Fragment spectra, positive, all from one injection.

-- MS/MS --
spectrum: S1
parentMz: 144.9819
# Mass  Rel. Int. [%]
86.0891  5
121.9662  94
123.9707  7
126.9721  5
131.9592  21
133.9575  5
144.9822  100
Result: Likely inorganic or metal-containing ion. Elutes at 530 s.

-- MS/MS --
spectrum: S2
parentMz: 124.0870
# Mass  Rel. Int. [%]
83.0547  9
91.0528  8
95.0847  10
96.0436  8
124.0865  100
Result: Best ion formula, uncertain: C6H10N3+. Elutes at 501 s.

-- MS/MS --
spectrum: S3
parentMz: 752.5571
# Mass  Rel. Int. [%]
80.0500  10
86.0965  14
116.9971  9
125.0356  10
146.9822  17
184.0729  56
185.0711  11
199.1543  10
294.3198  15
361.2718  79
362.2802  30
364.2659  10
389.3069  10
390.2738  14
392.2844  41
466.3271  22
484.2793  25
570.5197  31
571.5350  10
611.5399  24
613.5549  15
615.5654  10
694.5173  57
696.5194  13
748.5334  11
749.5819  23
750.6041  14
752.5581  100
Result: Precursor loses C2H8NO4P to 611.5399. Best ion formula, uncertain: C43H79NO7P+. Likely class: Glycerophospholipids. This scan alone may not settle the call. Elutes at 545 s.

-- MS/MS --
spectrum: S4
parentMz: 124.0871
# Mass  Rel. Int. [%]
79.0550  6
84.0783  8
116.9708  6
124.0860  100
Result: Best ion formula, uncertain: C6H10N3+. Elutes at 500 s.

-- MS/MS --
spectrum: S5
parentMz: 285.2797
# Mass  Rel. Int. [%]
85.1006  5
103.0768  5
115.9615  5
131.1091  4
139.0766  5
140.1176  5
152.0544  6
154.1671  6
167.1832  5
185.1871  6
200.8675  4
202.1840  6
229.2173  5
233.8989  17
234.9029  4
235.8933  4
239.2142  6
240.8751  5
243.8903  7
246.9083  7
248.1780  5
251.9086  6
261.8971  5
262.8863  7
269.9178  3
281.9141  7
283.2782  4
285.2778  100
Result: Precursor loses C4H8 to 229.2173. Best ion formula, uncertain: C18H37O2+. This scan alone may not settle the call. Elutes at 538 s.

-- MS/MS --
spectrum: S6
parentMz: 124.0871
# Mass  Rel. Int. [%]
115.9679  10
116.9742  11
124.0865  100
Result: Ion formula C6H10N3+; adduct and structure open. This scan alone may not settle the call. Elutes at 506 s.

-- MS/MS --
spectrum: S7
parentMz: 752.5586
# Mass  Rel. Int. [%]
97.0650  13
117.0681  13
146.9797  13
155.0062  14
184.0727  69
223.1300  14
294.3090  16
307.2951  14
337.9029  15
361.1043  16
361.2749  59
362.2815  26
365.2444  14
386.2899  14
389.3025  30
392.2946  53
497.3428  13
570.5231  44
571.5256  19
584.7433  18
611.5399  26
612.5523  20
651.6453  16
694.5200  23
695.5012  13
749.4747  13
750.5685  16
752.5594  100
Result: Precursor loses C2H8NO4P to 611.5399. Best ion formula, uncertain: C43H79NO7P+. Elutes at 512 s.

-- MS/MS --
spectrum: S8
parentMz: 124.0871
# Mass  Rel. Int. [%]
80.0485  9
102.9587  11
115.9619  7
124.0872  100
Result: Best ion formula, uncertain: C6H10N3+. Elutes at 504 s.

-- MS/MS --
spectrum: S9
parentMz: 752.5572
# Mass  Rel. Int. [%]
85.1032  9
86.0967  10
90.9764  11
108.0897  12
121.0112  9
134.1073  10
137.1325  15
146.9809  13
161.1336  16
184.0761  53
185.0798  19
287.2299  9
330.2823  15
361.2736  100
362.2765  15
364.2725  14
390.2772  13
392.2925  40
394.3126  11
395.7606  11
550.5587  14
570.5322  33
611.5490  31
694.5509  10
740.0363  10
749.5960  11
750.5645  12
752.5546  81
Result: Small ions: 161.1336 C12H17+, 137.1325 C10H17+, 86.0967 C5H12N+. Elutes at 514 s.

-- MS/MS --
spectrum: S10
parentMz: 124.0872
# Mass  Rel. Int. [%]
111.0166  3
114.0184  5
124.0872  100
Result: Best ion formula, uncertain: C6H10N3+. This scan alone may not settle the call. Elutes at 537 s.

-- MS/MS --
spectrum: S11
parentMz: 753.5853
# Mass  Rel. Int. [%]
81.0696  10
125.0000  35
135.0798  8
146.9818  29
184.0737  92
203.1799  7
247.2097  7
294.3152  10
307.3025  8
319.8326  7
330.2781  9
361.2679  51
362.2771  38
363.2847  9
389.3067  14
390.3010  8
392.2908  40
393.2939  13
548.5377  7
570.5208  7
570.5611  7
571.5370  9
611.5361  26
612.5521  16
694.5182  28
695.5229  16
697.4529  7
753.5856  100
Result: Best ion formula, uncertain: C41H83N2NaO6P+. Another ion of the same compound would help confirm this. Elutes at 531 s.

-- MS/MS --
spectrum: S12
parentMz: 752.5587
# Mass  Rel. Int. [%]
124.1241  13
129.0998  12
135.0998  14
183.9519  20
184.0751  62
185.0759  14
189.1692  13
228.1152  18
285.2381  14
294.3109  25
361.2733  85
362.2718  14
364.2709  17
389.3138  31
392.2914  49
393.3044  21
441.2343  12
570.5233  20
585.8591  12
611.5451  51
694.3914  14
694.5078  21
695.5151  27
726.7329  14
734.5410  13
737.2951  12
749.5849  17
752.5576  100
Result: Ion formula C43H79NO7P+; adduct and structure open. Elutes at 515 s.

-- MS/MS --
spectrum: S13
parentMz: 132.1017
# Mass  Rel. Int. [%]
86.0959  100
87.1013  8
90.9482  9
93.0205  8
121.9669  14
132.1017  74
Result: Precursor loses CH2O2 to 86.0959. [M+H]+ of C6H13NO2; a weak lead is Leucine, CC(C)CC(N)C(=O)O or something close to it. Likely class: Carboxylic acids and derivatives. This scan alone may not settle the call. Elutes at 527 s.
Structure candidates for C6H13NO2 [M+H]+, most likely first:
- Leucine, CC(C)CC(N)C(=O)O: 67%
- Isoleucine, CCC(C)C(N)C(=O)O: 4%
- something else: 29%

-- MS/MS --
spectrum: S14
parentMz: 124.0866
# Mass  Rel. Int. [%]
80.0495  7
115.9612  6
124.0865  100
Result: C6H10N3+; most likely C6H9N3 as [M+H]+. No structure assigned. Elutes at 513 s.
Structure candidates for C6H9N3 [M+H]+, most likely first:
- benzene-1,3,5-triamine, Nc1cc(N)cc(N)c1: 14%
- benzene-1,2,4-triamine, Nc1ccc(N)c(N)c1: 6%
- benzene-1,2,3-triamine, Nc1cccc(N)c1N: 4%
- something else: 76%

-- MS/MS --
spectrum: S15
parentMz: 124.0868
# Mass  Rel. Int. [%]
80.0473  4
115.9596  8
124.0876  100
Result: Ion formula C6H10N3+; adduct and structure open. This scan alone may not settle the call. Elutes at 524 s.

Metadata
Organism or sample type: Mus musculus
Acquired on: maXis
Study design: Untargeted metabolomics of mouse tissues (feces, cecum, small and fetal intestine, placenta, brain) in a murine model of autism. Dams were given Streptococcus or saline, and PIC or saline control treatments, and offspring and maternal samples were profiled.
Dataset: CalTech murine model autism study
